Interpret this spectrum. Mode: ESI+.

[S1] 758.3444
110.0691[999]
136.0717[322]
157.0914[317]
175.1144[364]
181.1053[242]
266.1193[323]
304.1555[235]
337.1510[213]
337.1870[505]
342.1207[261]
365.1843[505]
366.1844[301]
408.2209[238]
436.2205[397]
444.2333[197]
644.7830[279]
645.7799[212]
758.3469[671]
Not annotated. Retention 2.4 min.

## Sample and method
Source: Homo sapiens
MS platform: maXis
Run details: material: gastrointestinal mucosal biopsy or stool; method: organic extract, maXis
Dataset: Human dataset
Keywords: Human, Gastrointestinal tract
